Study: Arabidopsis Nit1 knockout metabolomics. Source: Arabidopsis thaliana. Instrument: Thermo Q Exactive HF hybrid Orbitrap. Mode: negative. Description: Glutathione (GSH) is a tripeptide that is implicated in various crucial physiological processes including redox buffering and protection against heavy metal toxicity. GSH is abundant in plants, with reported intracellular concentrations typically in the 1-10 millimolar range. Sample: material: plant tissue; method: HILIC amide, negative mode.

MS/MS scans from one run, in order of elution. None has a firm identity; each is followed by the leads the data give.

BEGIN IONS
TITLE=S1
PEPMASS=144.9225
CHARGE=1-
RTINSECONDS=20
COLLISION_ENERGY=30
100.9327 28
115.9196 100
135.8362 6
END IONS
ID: Likely inorganic or metal-containing ion. This scan alone may not settle the call. Estimated probability 0.74.

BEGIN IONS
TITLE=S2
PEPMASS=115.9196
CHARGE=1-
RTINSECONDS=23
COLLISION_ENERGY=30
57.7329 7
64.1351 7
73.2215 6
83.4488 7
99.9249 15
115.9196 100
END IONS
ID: Likely inorganic or metal-containing ion. This scan alone may not settle the call. Estimated probability 0.78.

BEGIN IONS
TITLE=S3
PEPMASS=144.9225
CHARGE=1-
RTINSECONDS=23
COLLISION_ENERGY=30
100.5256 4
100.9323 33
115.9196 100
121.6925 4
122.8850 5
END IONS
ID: Likely inorganic or metal-containing ion. This scan alone may not settle the call. Estimated probability 0.70.

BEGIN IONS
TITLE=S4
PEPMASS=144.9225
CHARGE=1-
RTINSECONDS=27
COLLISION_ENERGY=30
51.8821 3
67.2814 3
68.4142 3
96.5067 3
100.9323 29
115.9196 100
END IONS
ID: Likely inorganic or metal-containing ion. Estimated probability 0.80.

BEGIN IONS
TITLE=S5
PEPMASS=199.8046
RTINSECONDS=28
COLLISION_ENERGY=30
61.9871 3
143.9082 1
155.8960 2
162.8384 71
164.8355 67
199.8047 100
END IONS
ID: Likely inorganic or metal-containing ion. This scan alone may not settle the call. Estimated probability 0.78.

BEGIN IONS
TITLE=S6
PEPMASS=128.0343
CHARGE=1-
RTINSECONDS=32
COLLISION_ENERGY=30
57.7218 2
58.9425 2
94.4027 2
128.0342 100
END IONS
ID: Best ion formula, uncertain: C5H6NO3-. This scan alone may not settle the call.

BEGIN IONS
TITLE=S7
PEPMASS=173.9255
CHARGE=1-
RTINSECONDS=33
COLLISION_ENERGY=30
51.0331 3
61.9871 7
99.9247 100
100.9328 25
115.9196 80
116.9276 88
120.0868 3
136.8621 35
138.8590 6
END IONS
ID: Likely metal adduct ion. Estimated probability 0.86.

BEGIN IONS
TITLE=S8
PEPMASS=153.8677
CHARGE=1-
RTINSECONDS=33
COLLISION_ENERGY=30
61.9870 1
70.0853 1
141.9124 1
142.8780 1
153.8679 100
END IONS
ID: Likely inorganic or metal-containing ion. Estimated probability 0.65.

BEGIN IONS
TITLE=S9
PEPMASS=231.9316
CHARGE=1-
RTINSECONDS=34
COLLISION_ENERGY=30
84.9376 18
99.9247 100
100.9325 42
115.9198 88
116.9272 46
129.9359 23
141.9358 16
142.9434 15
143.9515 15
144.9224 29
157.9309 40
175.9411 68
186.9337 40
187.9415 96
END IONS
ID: Likely inorganic or metal-containing ion. Estimated probability 0.80.

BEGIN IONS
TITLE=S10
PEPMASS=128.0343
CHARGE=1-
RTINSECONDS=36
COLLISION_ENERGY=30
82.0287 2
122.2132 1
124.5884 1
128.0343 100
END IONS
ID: Best ion formula, uncertain: C5H6NO3-. This scan alone may not settle the call.

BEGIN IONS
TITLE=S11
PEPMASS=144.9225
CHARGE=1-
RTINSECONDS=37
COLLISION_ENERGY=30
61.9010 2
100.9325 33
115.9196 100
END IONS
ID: Likely inorganic or metal-containing ion. This scan alone may not settle the call. Estimated probability 0.67.

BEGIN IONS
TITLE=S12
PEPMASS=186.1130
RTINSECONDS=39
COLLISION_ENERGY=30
61.9870 5
97.0646 2
99.9247 2
100.9325 5
115.9197 12
125.0961 77 C8H13O- (loss of CH3NO2)
128.0339 2
139.8717 2
142.1228 4 C8H16NO- (loss of CO2)
157.8824 2
168.1028 2
186.1131 100 C9H16NO3- (precursor)
END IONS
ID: Tentatively 9-amino-9-oxononanoic acid, NC(=O)CCCCCCCC(=O)O (C9H17NO3, [M-H]-). Estimated probability 0.58.
Ranked candidates for C9H17NO3 [M-H]-: 9-amino-9-oxononanoic acid, NC(=O)CCCCCCCC(=O)O, p=0.58; 3-(2-amino-2-oxoethyl)-5-methylhexanoic acid, CC(C)CC(CC(N)=O)CC(=O)O, p=0.04; something else, p=0.38

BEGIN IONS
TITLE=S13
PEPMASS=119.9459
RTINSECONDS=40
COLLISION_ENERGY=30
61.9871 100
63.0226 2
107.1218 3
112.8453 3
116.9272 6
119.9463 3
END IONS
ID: Likely inorganic or metal-containing ion. Estimated probability 0.65.

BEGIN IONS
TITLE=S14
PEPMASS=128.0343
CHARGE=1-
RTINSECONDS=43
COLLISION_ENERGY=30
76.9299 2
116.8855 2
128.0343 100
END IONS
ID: Best ion formula, uncertain: C5H6NO3-. This scan alone may not settle the call.

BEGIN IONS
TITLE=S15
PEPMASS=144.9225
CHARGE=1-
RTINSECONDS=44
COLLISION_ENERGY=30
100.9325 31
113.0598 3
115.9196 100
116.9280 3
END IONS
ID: Likely inorganic or metal-containing ion. Estimated probability 0.80.

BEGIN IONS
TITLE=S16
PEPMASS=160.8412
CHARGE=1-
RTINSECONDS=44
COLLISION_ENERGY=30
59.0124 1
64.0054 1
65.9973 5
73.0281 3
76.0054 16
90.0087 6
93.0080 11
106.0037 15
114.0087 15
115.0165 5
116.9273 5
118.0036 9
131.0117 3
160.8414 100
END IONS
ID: Likely inorganic or metal-containing ion. This scan alone may not settle the call. Estimated probability 0.78. The spectrum may be mixed.

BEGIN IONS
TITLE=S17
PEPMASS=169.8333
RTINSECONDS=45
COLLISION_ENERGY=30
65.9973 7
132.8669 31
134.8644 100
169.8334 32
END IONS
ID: Likely inorganic or metal-containing ion. This scan alone may not settle the call. Estimated probability 0.78.

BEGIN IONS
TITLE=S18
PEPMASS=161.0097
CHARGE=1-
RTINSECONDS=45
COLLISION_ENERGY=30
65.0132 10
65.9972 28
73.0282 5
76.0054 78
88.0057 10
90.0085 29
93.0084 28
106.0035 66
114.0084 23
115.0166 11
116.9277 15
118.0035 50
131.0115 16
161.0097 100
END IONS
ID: Mass differences fit HNCO to 118.0035.

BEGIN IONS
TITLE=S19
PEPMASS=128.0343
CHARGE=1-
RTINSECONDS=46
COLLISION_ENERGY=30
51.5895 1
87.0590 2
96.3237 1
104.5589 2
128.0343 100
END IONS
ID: Best ion formula, uncertain: C5H6NO3-. This scan alone may not settle the call.

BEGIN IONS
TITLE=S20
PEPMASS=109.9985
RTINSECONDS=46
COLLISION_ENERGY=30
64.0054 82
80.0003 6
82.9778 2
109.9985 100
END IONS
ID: Ion C3N3O2-, likely [M-H]- of C3HN3O2; structure open.

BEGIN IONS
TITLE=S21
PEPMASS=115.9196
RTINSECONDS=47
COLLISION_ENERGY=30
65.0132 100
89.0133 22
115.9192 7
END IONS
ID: Likely inorganic or metal-containing ion. This scan alone may not settle the call. Estimated probability 0.72. The spectrum may be mixed.

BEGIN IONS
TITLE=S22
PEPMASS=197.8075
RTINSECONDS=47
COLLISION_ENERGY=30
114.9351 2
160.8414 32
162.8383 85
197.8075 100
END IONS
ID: Likely inorganic or metal-containing ion. Estimated probability 0.65.

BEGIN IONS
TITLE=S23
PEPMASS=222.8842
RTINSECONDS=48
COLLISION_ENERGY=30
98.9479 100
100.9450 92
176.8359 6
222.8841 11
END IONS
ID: Likely inorganic or metal-containing ion. This scan alone may not settle the call. Estimated probability 0.78.

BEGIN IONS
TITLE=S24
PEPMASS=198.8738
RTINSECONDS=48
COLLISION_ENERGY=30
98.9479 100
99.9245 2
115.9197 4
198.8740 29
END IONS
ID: Likely inorganic or metal-containing ion. Estimated probability 0.80. The spectrum may be mixed.

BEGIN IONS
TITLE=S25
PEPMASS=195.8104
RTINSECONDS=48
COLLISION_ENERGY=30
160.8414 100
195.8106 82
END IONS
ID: Likely inorganic or metal-containing ion. Estimated probability 0.80.

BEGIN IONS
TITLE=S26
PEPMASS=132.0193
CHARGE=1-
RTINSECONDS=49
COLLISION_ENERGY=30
50.0023 11 C3N- (loss of C3H2N2O)
65.0132 100 C3HN2- (loss of C3HNO)
65.9972 20 C3NO- (loss of C3H2N2)
77.0133 38 C4HN2- (loss of C2HNO)
132.0193 26 C6H2N3O- (precursor)
END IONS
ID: Best ion formula, uncertain: C6H2N3O-. Estimated probability 0.83.

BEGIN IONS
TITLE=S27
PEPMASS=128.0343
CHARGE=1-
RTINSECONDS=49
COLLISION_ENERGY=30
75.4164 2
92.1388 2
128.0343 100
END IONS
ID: Best ion formula, uncertain: C5H6NO3-. This scan alone may not settle the call.

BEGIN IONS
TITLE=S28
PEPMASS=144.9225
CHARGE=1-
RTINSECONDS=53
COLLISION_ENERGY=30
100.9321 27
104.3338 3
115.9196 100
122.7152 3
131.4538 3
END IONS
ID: Likely inorganic or metal-containing ion. Estimated probability 0.80.

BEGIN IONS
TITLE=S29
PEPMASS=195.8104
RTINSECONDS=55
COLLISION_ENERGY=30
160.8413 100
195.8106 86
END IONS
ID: Likely inorganic or metal-containing ion. Estimated probability 0.80.
